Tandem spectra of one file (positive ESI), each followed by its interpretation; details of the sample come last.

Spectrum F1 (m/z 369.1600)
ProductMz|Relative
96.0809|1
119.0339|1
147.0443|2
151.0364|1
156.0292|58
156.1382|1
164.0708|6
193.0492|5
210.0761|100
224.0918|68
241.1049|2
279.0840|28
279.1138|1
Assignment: Tentative formulas, best first: C16H25N4O4S+ 0.08. RT 8.6 min.

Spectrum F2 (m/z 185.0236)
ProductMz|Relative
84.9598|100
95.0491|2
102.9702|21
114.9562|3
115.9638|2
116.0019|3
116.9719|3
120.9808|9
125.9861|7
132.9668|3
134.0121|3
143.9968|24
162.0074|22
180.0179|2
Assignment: Probably not a sample metabolite as such: calcium adduct ion, CaC5H9N2O3+. Confidence 0.93. RT 8.5 min.

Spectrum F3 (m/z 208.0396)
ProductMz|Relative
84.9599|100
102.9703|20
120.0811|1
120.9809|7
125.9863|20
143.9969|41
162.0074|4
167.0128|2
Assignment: Probably not a sample metabolite as such: calcium adduct ion, CaC7H10N3O2+. Confidence 0.80. RT 8.2 min.

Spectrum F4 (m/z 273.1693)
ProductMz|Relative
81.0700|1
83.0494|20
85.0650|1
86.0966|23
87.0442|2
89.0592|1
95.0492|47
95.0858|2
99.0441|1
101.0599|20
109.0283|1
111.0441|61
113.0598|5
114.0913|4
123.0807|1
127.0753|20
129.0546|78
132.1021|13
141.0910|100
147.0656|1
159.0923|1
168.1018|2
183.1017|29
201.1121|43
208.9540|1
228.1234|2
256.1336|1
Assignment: Low-mass fragments fit 113.0598 C6H9O2+, 111.0441 C6H7O2+, 101.0599 C5H9O2+, 95.0492 C6H7O+, 86.0966 C5H12N+, 83.0494 C5H7O+. Often a marker: 86.0966 (leucine or isoleucine immonium); isomers are possible. RT 8.2 min.

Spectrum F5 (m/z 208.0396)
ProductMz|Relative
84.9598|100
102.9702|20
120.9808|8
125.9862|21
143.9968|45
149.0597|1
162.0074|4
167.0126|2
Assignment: Probably not a sample metabolite as such: calcium adduct ion, CaC7H10N3O2+. Confidence 0.80. RT 8.5 min.

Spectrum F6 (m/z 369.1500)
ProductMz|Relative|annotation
196.0959|2|
206.0801|2|
210.0757|2|
241.1052|11|C10H18NaO5+
279.0838|42|C12H16NaO6+
297.0925|3|
323.1146|3|
323.1591|10|
329.8211|1|
347.8401|1|
351.1554|2|
369.1525|100|C16H26NaO8+ precursor
Assignment: Ion C16H26NaO8+, likely [M+Na]+ of C16H26O8; structure open. This scan alone may not settle the call. Confidence 0.81. RT 8.3 min.
Structure candidates for C16H26O8 [M+Na]+, most likely first: 6-[4-(5-carboxypentanoyloxy)butoxy]-6-oxohexanoic acid, O=C(O)CCCCC(=O)OCCCCOC(=O)CCCCC(=O)O, p=0.15; not listed, p=0.85

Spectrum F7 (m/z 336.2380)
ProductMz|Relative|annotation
83.0492|4|
87.0441|1|
101.0598|9|C5H9O2+
111.0441|16|C6H7O2+
127.0755|4|
129.0546|95|C6H9O3+
141.0910|54|C8H13O2+
143.0706|2|
159.0653|6|C7H11O4+
183.1016|27|C10H15O3+
201.1120|100|
255.1590|5|C14H23O4+
273.1695|41|C14H25O5+
295.1506|12|
Assignment: Ion formula probably C16H34NO6+. Confidence 0.61. RT 8.1 min.

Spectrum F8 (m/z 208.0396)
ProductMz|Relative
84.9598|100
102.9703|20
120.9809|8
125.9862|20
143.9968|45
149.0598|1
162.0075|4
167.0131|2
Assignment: Probably not a sample metabolite as such: calcium adduct ion, CaC7H10N3O2+. Confidence 0.80. RT 8.4 min.

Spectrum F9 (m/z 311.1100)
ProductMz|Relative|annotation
111.0440|2|C6H7O2+
166.0614|2|
167.0686|4|C7H12NaO3+
169.0474|2|C6H10NaO4+
180.8636|2|
183.0652|5|C9H11O4+
221.0459|2|
243.0578|2|
251.0835|2|
279.0826|12|C12H16NaO6+
293.0976|3|
311.1098|100|C13H20NaO7+ precursor
Assignment: Ion formula probably C13H20NaO7+. Confidence 0.83. RT 8.4 min.

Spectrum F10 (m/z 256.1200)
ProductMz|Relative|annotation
84.9601|2|
85.9894|1|
91.0541|2|
111.0440|8|C6H7O2+
111.0805|6|C7H11O+
119.0490|11|C8H7O+
137.0597|67|C8H9O2+
142.0519|2|
152.1069|2|
158.9271|2|
176.9384|3|
179.0702|100|C10H11O3+
197.0807|18|C10H13O4+
198.1118|6|C10H16NO3+
204.9340|2|
210.0916|2|
210.1123|6|C11H16NO3+
211.0970|10|C11H15O4+
221.0824|3|
232.9279|9|
239.0926|6|C12H15O5+
239.1264|2|
250.9404|3|
256.1185|15|C12H18NO5+ precursor
Assignment: Ion formula probably C12H18NO5+. Confidence 0.69. RT 8.6 min.

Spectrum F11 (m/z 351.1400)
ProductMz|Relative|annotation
83.0492|2|C5H7O+
86.0962|2|
90.9766|2|
95.0491|13|C6H7O+
109.8662|1|
169.0471|14|C6H10NaO4+
169.0595|2|
205.0838|14|C10H14NaO3+
271.0446|3|
319.0653|18|
351.1415|100|C16H24NaO7+ precursor
Assignment: Ion formula probably C16H24NaO7+. Confidence 0.76. RT 8.5 min.

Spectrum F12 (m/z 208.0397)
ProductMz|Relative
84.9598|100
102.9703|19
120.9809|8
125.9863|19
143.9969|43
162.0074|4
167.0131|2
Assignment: Probably not a sample metabolite as such: calcium adduct ion, CaC7H10N3O2+. Confidence 0.80. RT 8.3 min.

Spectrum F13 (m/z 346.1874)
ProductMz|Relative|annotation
81.0336|2|
83.0493|8|C5H7O+
86.0967|1|
95.0492|50|C6H7O+
101.0599|9|C5H9O2+
109.0285|29|C6H5O2+
111.0441|100|C6H7O2+
125.0598|6|C7H9O2+
129.0544|14|C6H9O3+
151.0754|1|
183.1012|3|
193.0858|12|
201.1111|1|
228.0867|2|
239.0905|8|
246.0965|2|
314.1277|2|
318.1563|2|
Assignment: Ion C16H28NO7+, likely [M+NH4]+ of C16H24O7; structure open. Confidence 0.75. RT 8.5 min.

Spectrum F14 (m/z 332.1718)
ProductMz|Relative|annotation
85.0287|6|C4H5O2+
93.0700|9|C7H9+
95.0855|3|
101.0598|2|
103.0390|14|C4H7O3+
110.0971|1|
111.0805|9|C7H11O+
121.0648|2|
123.1170|2|
129.0540|1|
139.0745|3|
143.0702|3|
157.0860|100|C8H13O3+
172.0244|3|
173.0449|2|
186.0396|26|C7H8NO5+
198.8166|1|
212.1639|3|
240.1595|3|
245.0811|2|
254.1022|27|C12H16NO5+
272.0914|16|
314.1594|3|
Assignment: Ion C15H26NO7+, likely [M+H]+ of C15H25NO7; structure open. Confidence 0.89. RT 8.5 min.

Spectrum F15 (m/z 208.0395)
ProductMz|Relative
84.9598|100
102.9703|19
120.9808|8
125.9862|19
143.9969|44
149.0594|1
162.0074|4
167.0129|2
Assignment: Probably not a sample metabolite as such: calcium adduct ion, CaC7H10N3O2+. Confidence 0.80. RT 8.6 min.

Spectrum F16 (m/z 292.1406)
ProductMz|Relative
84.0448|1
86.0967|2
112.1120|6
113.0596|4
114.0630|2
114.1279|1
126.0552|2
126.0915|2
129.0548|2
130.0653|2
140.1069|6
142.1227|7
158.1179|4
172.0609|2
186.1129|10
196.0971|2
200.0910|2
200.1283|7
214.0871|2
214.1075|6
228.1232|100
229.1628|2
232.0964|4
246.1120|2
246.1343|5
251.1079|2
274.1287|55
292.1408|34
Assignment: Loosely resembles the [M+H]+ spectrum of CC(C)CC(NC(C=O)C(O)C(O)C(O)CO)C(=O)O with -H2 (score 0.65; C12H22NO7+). Tentative formulas, best first: C12H22NO7+ 0.38. Low-mass fragments fit 142.1227 C8H16NO+, 112.1120 C7H14N+. RT 8.3 min.

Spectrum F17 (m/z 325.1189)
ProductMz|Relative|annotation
87.9965|1|
96.9026|1|
122.0964|1|C8H12N+
156.0895|1|
168.1046|1|
182.1178|2|
193.1640|1|
197.0787|1|
197.0976|1|
231.0916|10|C16H11N2+
247.0872|6|C16H11N2O+
251.0821|2|C15H11N2O2+
265.0978|4|C16H13N2O2+
275.0809|18|C17H11N2O2+
293.0932|1|C17H13N2O3+
307.1096|3|
325.1186|100|C18H17N2O4+ precursor
Assignment: Ion C18H17N2O4+, likely [M+H]+ of C18H16N2O4; structure open. Confidence 0.81. RT 8.4 min.

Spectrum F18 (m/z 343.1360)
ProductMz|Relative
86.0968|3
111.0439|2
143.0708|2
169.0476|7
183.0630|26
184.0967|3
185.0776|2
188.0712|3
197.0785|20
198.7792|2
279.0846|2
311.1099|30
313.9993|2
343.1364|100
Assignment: Precursor loses CH4O to 311.1099, C6H10O4 to 197.0785. Low-mass fragments fit 143.0708 C7H11O3+, 86.0968 C5H12N+. RT 8.2 min.

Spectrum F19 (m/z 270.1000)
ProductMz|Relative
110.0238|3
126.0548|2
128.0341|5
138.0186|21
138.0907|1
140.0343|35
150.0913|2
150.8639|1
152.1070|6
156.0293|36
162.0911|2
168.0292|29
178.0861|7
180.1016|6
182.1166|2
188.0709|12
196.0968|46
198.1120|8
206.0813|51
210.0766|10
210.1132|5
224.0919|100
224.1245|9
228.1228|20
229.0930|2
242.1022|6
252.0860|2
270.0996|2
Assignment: Unknown. RT 8.4 min.

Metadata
Organism or sample type: Serratia plymuthica
Mass spectrometer: Q-Exactive
Preparation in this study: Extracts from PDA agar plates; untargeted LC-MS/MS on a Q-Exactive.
Treatment: monoculture
Medium: PDA agar
Data set: Fusarium - Serratia Interaction
Repository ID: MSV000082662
